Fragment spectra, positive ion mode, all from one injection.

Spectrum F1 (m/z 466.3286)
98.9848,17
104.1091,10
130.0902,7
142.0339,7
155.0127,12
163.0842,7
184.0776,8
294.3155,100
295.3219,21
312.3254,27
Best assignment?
Likely formula C23H48NO6P ([M+H]+, ion C23H49NO6P+). Likely class: Glycerophospholipids. Confidence 0.90. RT = 7.4 min.
Ranked candidates for C23H48NO6P [M+H]+: CCCCCCCCC=CCCCCCCCCNCCOP(=O)(O)OCC(O)CO (in silico) (9%); something else (91%)
Annotated peaks: 98.9848 H4O4P+; 294.3155 C20H40N+; 312.3254 C20H42NO+

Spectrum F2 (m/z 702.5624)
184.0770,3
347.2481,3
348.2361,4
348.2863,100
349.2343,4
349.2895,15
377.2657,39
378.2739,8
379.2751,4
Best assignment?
Ion formula probably C43H76NO6+. A better scan would help confirm this. Confidence 0.67. RT = 7.8 min

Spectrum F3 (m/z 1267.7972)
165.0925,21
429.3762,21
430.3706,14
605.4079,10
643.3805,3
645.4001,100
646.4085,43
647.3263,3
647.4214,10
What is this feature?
Ion formula probably C70H116NaO18+. Some main peaks are unassigned, so the spectrum may be mixed. RT = 7.5 min

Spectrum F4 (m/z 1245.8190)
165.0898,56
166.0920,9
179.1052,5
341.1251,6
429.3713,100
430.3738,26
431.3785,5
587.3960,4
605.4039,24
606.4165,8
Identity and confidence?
Ion formula probably C70H117O18+. This ion alone may not settle the call. RT = 7.5 min

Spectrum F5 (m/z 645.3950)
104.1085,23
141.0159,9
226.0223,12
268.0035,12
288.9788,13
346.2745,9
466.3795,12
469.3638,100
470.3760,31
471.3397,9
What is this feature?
Ion formula probably C35H58NaO9+. A better scan would help confirm this. Confidence 0.85. RT = 7.4 min.
Annotated peaks: 141.0159 C4H6NaO4+; 469.3638 C29H50NaO3+; 470.3760 C31H50O3+•

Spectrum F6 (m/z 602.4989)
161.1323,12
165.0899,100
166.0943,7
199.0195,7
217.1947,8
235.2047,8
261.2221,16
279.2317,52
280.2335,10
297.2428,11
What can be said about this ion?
Ion formula probably C34H68NO7+. A better scan would help confirm this. RT = 7.5 min

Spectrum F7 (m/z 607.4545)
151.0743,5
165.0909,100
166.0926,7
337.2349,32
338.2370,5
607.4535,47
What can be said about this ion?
Ion formula probably C34H64NaO7+. RT = 7.5 min.
Annotated peaks: 151.0743 C9H11O2+; 165.0909 C10H13O2+; 337.2349 C18H34NaO4+; 607.4535 precursor

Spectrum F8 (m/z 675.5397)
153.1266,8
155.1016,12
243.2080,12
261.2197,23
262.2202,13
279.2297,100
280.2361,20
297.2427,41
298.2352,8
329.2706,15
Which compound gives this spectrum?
Ion formula probably C37H76N2O6P+. A better scan would help confirm this. RT = 7.5 min

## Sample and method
Source: Mus musculus
Instrument: maXis
Preparation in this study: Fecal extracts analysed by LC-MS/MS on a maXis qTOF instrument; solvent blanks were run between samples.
This injection: time: 48 hours; treatment: antibiotics (ampicillin, vancomycin, neomycin, metronidazole) and bile acid gavage; method: maXis qTOF, LC-MS/MS; material: feces
Dataset: Antibiotic Mice Gavage Fecal Longitudinal Study
